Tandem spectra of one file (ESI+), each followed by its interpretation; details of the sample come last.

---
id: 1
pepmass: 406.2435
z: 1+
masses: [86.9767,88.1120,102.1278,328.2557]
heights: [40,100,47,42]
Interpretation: Tentative composition C19H36NO8+. This scan alone may not settle the call. Retention time: 18.1 min. CE 30.
Fragment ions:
102.1278: C6H16N+
88.1120: C5H14N+
Structure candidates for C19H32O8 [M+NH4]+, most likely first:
C=CC(=O)OCCOCC(CC)(COCCOC)COCCOC(=O)C=C: 0.10
none of these: 0.90

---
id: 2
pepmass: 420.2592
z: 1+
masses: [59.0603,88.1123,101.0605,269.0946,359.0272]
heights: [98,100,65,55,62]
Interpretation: Tentative composition C20H38NO8+. This scan alone may not settle the call. Much of the strong signal is not assigned to this ion. Retention time: 18.1 min. CE 30.

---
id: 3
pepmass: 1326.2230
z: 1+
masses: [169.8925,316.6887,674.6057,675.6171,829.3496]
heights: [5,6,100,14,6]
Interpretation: The ion is C82H162N2NaO8+. This ion alone may not settle the call. Much of the strong signal is not assigned to this ion. Retention time: 18.1 min. CE 30.

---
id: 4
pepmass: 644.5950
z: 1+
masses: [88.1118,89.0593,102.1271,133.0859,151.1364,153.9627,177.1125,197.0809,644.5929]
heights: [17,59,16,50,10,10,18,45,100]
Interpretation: A weak lead: Cer 40:1;O2, C40H79NO3, [M+Na]+. This scan alone may not settle the call. The spectrum may be mixed. Retention time: 18.1 min. CE 30.
Fragment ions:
644.5929: precursor
102.1271: C6H16N+
88.1118: C5H14N+

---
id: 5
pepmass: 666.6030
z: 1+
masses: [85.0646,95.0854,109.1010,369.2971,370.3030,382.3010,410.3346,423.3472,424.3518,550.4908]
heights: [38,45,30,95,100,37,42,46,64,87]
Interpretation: The ion is C41H80NO5+. This scan alone may not settle the call. Retention time: 18.1 min. CE 30.

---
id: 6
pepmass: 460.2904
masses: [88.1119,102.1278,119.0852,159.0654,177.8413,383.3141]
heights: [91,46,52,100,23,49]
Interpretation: Fragments with one fitting formula: 119.0852 C9H11+, 102.1278 C6H16N+, 88.1119 C5H14N+. The spectrum may be mixed. Retention time: 18.1 min. CE 30.

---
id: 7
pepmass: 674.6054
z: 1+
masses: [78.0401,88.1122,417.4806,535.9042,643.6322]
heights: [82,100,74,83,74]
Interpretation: The ion is C41H81NNaO4+. This ion alone may not settle the call. Much of the strong signal is not assigned to this ion. Retention time: 18.1 min. CE 30.

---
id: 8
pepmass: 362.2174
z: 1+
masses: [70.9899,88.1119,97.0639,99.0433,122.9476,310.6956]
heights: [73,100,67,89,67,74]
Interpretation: Tentative composition C17H32NO7+. This scan alone may not settle the call. Retention time: 18.1 min. CE 30.
Fragment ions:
99.0433: C5H7O2+
97.0639: C6H9O+
88.1119: C5H14N+

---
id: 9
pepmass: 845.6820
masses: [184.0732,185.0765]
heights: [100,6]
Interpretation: Lipid PC 40:1 (C48H94NO8P, [M+H]+); chains and positions are not fixed. The selected precursor is its M+1 isotope peak. The spectrum may be mixed. Retention time: 18.1 min. CE 30.

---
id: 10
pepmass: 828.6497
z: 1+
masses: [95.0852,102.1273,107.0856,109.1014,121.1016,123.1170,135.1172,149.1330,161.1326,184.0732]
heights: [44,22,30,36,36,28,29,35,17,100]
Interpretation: The ion is C47H91NO8P+. Likely class: Glycerophospholipids. This scan alone may not settle the call. Retention time: 18.1 min. CE 30.
Fragment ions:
184.0732: C5H15NO4P+
161.1326: C12H17+
149.1330: C11H17+
135.1172: C10H15+
123.1170: C9H15+
121.1016: C9H13+
109.1014: C8H13+
107.0856: C8H11+
102.1273: C6H16N+
95.0852: C7H11+

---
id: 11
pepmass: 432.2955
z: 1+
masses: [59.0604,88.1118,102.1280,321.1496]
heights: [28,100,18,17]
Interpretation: Tentative composition C22H42NO7+. The spectrum may be mixed. Retention time: 18.2 min. CE 30.
Fragment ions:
102.1280: C6H16N+
88.1118: C5H14N+
Structure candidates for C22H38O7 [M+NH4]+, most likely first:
Ascorbyl palmitate, CCCCCCCCCCCCCCCC(=O)OCC(O)C1OC(=O)C(O)=C1O: 0.14
none of these: 0.86

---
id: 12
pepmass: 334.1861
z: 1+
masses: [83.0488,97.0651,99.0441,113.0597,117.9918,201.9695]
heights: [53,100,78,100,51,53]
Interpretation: The ion is C15H28NO7+. This scan alone may not settle the call. Retention time: 18.2 min. CE 30.
Fragment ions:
113.0597: C6H9O2+
99.0441: C5H7O2+
97.0651: C6H9O+
83.0488: C5H7O+

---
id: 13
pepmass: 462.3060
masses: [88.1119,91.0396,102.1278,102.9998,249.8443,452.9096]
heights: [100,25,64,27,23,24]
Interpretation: Tentative formulas, best first: C23H44NO8+ 0.39. Fragments with one fitting formula: 102.1278 C6H16N+, 88.1119 C5H14N+. The spectrum may be mixed. Retention time: 18.2 min. CE 30.

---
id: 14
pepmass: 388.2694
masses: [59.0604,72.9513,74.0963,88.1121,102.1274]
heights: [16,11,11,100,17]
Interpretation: Tentative formulas, best first: C20H38NO6+ 0.79. Fragments with one fitting formula: 102.1274 C6H16N+, 88.1121 C5H14N+, 74.0963 C4H12N+. Retention time: 18.2 min. CE 30.

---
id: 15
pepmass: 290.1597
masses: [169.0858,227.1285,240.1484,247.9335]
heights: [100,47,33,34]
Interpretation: Tentative composition C13H24NO6+. Retention time: 18.2 min. CE 30.

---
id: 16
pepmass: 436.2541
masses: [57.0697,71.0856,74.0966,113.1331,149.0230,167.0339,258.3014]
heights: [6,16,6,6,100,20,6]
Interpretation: Fragments with one fitting formula: 74.0966 C4H12N+, 71.0856 C5H11+, 57.0697 C4H9+. The spectrum may be mixed. Retention time: 18.2 min. CE 30.

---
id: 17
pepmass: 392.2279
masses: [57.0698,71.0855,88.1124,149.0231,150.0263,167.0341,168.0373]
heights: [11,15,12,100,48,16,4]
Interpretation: Tentative composition C18H34NO8+. This ion alone may not settle the call. The spectrum may be mixed. Retention time: 18.2 min. CE 30.
Fragment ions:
167.0341: C8H7O4+
149.0231: C8H5O3+
88.1124: C5H14N+
71.0855: C5H11+
57.0698: C4H9+

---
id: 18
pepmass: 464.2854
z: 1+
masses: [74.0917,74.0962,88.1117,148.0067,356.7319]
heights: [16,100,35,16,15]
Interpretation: Tentative composition C22H42NO9+. This ion alone may not settle the call. The spectrum may be mixed. Retention time: 18.2 min. CE 30.
Fragment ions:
88.1117: C5H14N+
74.0962: C4H12N+

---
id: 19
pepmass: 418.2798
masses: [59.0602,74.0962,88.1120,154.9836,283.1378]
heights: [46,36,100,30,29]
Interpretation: Tentative composition C21H40NO7+. This scan alone may not settle the call. The spectrum may be mixed. Retention time: 18.2 min. CE 30.
Fragment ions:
88.1120: C5H14N+
74.0962: C4H12N+

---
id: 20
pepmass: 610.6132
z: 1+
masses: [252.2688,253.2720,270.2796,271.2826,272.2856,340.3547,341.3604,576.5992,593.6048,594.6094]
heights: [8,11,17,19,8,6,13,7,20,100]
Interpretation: The ion is C39H80NO3+. Much of the strong signal is not assigned to this ion. Retention time: 18.2 min. CE 30.

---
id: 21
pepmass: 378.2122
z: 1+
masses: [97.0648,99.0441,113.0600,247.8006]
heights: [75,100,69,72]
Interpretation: Tentative composition C17H32NO8+. Retention time: 18.2 min. CE 30.
Fragment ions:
113.0600: C6H9O2+
99.0441: C5H7O2+
97.0648: C6H9O+

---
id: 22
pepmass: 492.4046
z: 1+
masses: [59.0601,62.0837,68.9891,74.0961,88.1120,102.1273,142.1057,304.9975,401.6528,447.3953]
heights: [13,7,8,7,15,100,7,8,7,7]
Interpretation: Tentative composition C30H54NO4+. Retention time: 18.2 min. CE 30.
Fragment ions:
102.1273: C6H16N+
88.1120: C5H14N+
74.0961: C4H12N+

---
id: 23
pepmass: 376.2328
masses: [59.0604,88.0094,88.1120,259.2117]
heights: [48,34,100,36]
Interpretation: Tentative composition C18H34NO7+. This ion alone may not settle the call. Retention time: 18.2 min. CE 30.

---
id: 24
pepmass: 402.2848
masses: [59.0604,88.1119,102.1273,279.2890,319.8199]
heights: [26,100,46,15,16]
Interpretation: Tentative composition C21H40NO6+. This scan alone may not settle the call. The spectrum may be mixed. Retention time: 18.2 min. CE 30.
Fragment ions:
102.1273: C6H16N+
88.1119: C5H14N+

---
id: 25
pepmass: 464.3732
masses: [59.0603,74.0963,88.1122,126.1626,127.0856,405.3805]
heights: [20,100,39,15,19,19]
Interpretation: The ion is C28H50NO4+. This scan alone may not settle the call. The spectrum may be mixed. Retention time: 18.2 min. CE 30.
Fragment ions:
88.1122: C5H14N+
74.0963: C4H12N+

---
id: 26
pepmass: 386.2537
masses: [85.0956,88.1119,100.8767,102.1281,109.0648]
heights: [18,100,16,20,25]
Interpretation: Tentative composition C20H36NO6+. The spectrum may be mixed. Retention time: 18.2 min. CE 30.
Fragment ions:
109.0648: C7H9O+
102.1281: C6H16N+
88.1119: C5H14N+

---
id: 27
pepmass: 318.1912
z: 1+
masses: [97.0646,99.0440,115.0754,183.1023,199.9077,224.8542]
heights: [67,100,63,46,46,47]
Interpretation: Tentative composition C15H28NO6+. This scan alone may not settle the call. Retention time: 18.2 min. CE 30.
Fragment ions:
115.0754: C6H11O2+
99.0440: C5H7O2+
97.0646: C6H9O+

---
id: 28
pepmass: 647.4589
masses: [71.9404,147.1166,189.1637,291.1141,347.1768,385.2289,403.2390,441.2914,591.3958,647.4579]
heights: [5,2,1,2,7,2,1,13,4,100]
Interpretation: Tentatively Irgafos 168, CC(C)(C)c1ccc(OP(Oc2ccc(C(C)(C)C)cc2C(C)(C)C)Oc2ccc(C(C)(C)C)cc2C(C)(C)C)c(C(C)(C)C)c1 (C42H63O3P, [M+H]+). Likely class: Benzene and substituted derivatives. Retention time: 18.2 min. CE 30.
Fragment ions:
647.4579: precursor
591.3958: C38H56O3P+
403.2390: C24H36O3P+
347.1768: C20H28O3P+
291.1141: C16H20O3P+
189.1637: C14H21+
147.1166: C11H15+
Structure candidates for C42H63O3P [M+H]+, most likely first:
Irgafos 168, CC(C)(C)c1ccc(OP(Oc2ccc(C(C)(C)C)cc2C(C)(C)C)Oc2ccc(C(C)(C)C)cc2C(C)(C)C)c(C(C)(C)C)c1: 0.60
tris(3,5-ditert-butylphenyl) phosphite, CC(C)(C)c1cc(OP(Oc2cc(C(C)(C)C)cc(C(C)(C)C)c2)Oc2cc(C(C)(C)C)cc(C(C)(C)C)c2)cc(C(C)(C)C)c1: 0.04
none of these: 0.36

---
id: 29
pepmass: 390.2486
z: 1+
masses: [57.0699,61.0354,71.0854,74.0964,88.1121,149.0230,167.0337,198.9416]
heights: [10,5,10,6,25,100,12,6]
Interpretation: Fragments with one fitting formula: 88.1121 C5H14N+, 74.0964 C4H12N+, 71.0854 C5H11+, 57.0699 C4H9+. Retention time: 18.2 min. CE 30.

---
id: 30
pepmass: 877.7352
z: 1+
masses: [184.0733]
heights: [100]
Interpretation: Likely the lipid PC 41:0 (C49H98NO8P, [M+NH4]+). Retention time: 18.2 min. CE 30.
Fragment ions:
184.0733: C5H15NO4P+

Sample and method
Organism or sample type: Caenorhabditis elegans
Instrument: Thermo Orbitrap ID-X Tribrid
Material: whole worms (day 1 adults)
Genotype: wild type
Medium: NGM plates with OP50, 51 mM NaCl
Method: positive mode lipidomics, C18
Time: day 1 adult
This injection: sample source: C.Elegans tissue
Project: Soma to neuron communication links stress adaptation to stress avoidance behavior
